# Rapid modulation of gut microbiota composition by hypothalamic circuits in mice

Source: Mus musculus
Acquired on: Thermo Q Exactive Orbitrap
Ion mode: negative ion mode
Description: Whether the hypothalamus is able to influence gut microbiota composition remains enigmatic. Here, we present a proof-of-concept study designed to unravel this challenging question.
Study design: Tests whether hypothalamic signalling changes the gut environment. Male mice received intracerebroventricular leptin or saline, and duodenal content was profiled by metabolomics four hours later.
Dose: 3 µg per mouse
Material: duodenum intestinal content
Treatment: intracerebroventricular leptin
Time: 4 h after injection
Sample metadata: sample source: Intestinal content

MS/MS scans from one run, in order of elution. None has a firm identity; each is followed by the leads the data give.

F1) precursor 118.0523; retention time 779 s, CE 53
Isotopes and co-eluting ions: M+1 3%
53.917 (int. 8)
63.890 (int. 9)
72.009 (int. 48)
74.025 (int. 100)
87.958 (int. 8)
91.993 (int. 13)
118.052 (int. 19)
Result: By mass alone: 74.025 C2H4NO2-, 72.009 C2H2NO2-. Often a marker: 74.025 (glycinate); isomers are possible. No confident formula. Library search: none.

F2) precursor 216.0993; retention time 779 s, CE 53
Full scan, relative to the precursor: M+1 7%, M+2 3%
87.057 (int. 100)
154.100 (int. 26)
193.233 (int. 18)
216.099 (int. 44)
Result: Tentatively Alanyl-l-glutamine, CC(N)C(=O)NC(CCC(N)=O)C(=O)O or a related isomer (C8H15N3O4, [M-H]-). (p = 0.61).
Annotated peaks: 87.057 C3H7N2O-; 216.099 C8H14N3O4- precursor
Structure candidates for C8H15N3O4 [M-H]-, most likely first: Alanyl-l-glutamine, CC(N)C(=O)NC(CCC(N)=O)C(=O)O 0.41; not listed 0.59

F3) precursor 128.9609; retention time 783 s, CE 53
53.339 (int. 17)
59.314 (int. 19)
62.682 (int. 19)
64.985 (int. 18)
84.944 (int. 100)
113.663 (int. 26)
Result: Reads as inorganic or metal-containing ion. (p = 0.80) The spectrum may be mixed.

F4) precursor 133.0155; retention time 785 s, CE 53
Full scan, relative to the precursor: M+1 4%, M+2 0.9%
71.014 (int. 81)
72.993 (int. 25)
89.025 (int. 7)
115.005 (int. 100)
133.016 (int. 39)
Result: Tentative composition C5HN4O-. This scan alone may not settle the call.

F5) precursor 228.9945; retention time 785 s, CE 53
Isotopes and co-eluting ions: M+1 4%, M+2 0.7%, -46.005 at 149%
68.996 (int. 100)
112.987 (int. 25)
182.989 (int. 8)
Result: Tentative composition C4H3F6O4-. (p = 0.84).
Annotated peaks: 68.996 CF3-; 182.989 C3HF6O2-

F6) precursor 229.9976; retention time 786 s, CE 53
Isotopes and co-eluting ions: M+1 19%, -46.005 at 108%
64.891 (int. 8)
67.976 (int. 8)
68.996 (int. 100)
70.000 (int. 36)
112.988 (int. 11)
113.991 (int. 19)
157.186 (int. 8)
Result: Tentative composition C4H3F6O4-. What was isolated is the M+1 isotope of that ion. (p = 0.83)

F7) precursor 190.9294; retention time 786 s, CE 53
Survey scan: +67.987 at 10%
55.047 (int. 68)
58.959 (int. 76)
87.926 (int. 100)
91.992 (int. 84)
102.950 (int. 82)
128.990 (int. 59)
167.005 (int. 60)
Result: Reads as inorganic or metal-containing ion. (p = 0.80)

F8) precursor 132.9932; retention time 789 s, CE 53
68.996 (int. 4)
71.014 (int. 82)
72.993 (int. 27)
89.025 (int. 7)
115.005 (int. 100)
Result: By mass alone: 71.014 C3H3O2-. No confident formula. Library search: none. The spectrum may be mixed.

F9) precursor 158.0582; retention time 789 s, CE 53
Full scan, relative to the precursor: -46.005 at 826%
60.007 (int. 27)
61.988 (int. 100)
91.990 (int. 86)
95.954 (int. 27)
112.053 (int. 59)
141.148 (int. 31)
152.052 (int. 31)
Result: Tentative composition C3H13NO4P-.

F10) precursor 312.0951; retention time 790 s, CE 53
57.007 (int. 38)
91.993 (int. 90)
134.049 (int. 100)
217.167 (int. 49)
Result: Tentatively Adenosine, Nc1ncnc2c1ncn2C1OC(CO)C(O)C1O or a related isomer (C10H13N5O4, [M+HCOO]-). Some main peaks are unassigned, so the spectrum may be mixed.

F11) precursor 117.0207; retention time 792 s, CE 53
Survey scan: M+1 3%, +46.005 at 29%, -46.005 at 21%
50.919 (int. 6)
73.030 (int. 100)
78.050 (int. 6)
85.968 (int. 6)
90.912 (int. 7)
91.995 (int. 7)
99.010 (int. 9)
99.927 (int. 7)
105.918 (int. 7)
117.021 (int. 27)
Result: Tentative composition C5HN4-. Another ion of the same compound would help confirm this.

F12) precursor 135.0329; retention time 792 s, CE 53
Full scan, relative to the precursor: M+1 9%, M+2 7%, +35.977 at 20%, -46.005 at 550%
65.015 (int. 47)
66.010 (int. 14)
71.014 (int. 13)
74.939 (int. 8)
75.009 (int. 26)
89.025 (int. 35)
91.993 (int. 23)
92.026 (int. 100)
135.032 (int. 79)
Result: Neutral losses: HNCO to 92.026. No confident formula. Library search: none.

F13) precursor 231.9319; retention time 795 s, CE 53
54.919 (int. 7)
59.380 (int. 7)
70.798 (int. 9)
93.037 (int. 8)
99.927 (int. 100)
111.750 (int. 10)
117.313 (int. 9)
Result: Reads as inorganic or metal-containing ion. This scan alone may not settle the call. (p = 0.78)

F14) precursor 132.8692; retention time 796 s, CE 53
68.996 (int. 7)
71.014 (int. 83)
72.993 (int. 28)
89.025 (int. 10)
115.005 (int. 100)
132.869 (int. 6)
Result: No confident formula. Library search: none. The spectrum may be mixed.

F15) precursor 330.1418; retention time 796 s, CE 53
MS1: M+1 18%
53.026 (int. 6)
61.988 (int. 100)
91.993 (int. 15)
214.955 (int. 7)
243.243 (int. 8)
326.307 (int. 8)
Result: No confident formula. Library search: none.

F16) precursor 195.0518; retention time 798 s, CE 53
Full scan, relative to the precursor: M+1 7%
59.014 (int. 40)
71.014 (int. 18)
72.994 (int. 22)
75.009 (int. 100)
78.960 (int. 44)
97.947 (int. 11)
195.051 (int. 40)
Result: [M-H]- of C6H12O7; probably Gluconic acid, O=C(O)C(O)C(O)C(O)C(O)CO or a near isomer. Likely class: Organooxygen compounds. (p = 0.86).
Annotated peaks: 59.014 C2H3O2-; 71.014 C3H3O2-; 72.994 C2HO3-; 75.009 C2H3O3-; 195.051 C6H11O7- precursor
Structure candidates for C6H12O7 [M-H]-, most likely first: Gluconic acid, O=C(O)C(O)C(O)C(O)C(O)CO 0.86; not listed 0.14

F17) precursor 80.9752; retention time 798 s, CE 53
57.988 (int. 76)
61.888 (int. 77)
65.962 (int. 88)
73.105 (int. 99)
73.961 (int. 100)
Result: Reads as inorganic or metal-containing ion. (p = 0.65)

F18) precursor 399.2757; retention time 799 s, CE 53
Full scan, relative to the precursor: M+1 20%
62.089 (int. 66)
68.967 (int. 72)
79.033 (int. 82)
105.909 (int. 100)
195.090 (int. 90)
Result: Tentative composition C22H39O6-. This scan alone may not settle the call. Some main peaks are unassigned, so the spectrum may be mixed.

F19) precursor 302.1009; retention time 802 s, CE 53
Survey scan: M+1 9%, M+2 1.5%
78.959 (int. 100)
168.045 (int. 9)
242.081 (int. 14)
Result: Tentatively Glycero-3-phosphocholine, C[N+](C)(C)CCOP(=O)([O-])OCC(O)CO (C8H20NO6P, [M+HCOO]-). (p = 0.65).
Annotated peaks: 78.959 O3P-; 242.081 C7H17NO6P-
Structure candidates, most likely first: Glycero-3-phosphocholine, C[N+](C)(C)CCOP(=O)([O-])OCC(O)CO as [M+HCOO]- 0.65; CN(C)CCOP(=O)(O)OCC(O)CO as [M+CH3COO]- 0.04; beta-glycerylphosphocholine, C[N+](C)(C)CCOP(=O)([O-])OC(CO)CO as [M+HCOO]- 0.03; not listed 0.28

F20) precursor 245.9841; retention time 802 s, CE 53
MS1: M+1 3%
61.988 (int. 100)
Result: Tentative formulas, best first: C4H9NO7PS- (73% of fragment height). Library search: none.

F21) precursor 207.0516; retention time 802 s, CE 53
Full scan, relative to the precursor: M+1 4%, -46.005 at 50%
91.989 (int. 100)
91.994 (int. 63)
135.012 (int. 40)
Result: Tentative composition C7H11O7-. This scan alone may not settle the call.

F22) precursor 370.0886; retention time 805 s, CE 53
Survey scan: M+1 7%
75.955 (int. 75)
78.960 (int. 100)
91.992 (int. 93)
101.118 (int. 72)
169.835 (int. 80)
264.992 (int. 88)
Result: Tentative composition C10H22NNaO10P-. Another ion of the same compound would help confirm this. Some main peaks are unassigned, so the spectrum may be mixed.

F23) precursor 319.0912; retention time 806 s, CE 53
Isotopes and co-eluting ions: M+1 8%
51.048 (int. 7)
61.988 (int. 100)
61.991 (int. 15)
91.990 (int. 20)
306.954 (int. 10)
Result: Tentative formulas, best first: C8H20N2O9P- (41% of fragment height). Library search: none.

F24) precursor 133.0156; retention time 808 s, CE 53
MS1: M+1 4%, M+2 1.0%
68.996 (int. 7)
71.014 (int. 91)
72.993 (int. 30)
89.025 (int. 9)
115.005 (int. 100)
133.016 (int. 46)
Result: Tentative composition C5HN4O-. This scan alone may not settle the call.

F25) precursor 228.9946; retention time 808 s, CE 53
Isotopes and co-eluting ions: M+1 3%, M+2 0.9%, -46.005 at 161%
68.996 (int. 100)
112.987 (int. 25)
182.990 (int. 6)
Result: Tentative composition C4H3F6O4-. (p = 0.84).
Annotated peaks: 68.996 CF3-; 182.990 C3HF6O2-

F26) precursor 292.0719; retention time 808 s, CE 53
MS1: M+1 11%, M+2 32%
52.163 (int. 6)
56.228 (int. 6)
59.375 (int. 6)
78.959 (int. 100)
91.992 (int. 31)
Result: Likely Glycero-3-phosphocholine, C[N+](C)(C)CCOP(=O)([O-])OCC(O)CO (C8H20NO6P, [M+Cl]-). This scan alone may not settle the call. (p = 0.81).
Annotated peaks: 91.992 C2H3ClNO-
Structure candidates for C8H20NO6P [M+Cl]-, most likely first: Glycero-3-phosphocholine, C[N+](C)(C)CCOP(=O)([O-])OCC(O)CO 0.81; not listed 0.19

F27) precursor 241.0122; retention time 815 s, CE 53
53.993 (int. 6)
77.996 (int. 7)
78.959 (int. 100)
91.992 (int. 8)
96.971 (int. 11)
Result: C6H10O8P-; most likely C6H11O8P as [M-H]-. No structure assigned. This scan alone may not settle the call. (p = 0.82).
Annotated peaks: 78.959 O3P-
Structure candidates for C6H11O8P [M-H]-, most likely first: O=C1CC(O)C(O)C(COP(=O)(O)O)O1 0.05; CC1OC(OP(=O)(O)O)C(O)C(=O)C1O 0.04; O=C1OC(COP(=O)(O)O)C(O)CC1O (in silico) 0.03; not listed 0.88

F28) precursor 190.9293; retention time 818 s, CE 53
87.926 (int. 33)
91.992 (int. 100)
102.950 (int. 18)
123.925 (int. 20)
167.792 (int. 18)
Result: Reads as inorganic or metal-containing ion. This scan alone may not settle the call. (p = 0.78)

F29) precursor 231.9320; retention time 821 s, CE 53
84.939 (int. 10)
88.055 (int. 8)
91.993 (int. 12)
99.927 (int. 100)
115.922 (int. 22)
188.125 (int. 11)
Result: Reads as inorganic or metal-containing ion. (p = 0.80)

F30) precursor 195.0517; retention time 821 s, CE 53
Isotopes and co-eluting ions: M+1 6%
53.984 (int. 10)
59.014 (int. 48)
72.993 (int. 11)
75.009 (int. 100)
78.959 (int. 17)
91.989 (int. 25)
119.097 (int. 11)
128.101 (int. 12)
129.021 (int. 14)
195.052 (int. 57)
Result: [M-H]- of C6H12O7; probably Gluconic acid, O=C(O)C(O)C(O)C(O)C(O)CO or a near isomer. Likely class: Organooxygen compounds. (p = 0.84).
Annotated peaks: 59.014 C2H3O2-; 72.993 C2HO3-; 75.009 C2H3O3-; 195.052 C6H11O7- precursor
Structure candidates for C6H12O7 [M-H]-, most likely first: Gluconic acid, O=C(O)C(O)C(O)C(O)C(O)CO 0.84; not listed 0.16

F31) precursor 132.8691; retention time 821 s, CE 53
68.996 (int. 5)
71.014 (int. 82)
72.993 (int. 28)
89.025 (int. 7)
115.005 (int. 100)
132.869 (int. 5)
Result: No confident formula. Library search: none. The spectrum may be mixed.

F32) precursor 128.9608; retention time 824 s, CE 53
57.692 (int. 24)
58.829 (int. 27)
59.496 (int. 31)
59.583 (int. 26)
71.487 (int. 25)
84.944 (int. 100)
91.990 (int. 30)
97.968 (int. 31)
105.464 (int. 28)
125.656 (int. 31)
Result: Reads as inorganic or metal-containing ion. (p = 0.80) The spectrum may be mixed.

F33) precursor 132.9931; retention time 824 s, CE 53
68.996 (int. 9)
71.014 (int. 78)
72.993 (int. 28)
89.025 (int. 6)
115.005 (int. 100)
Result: By mass alone: 71.014 C3H3O2-. No confident formula. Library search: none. The spectrum may be mixed.

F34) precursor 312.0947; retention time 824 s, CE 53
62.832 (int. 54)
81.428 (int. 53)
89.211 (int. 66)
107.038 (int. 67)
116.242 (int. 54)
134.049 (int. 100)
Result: [M+HCOO]- of C10H13N5O4; probably Adenosine, Nc1ncnc2c1ncn2C1OC(CO)C(O)C1O or a near isomer. Some main peaks are unassigned, so the spectrum may be mixed.
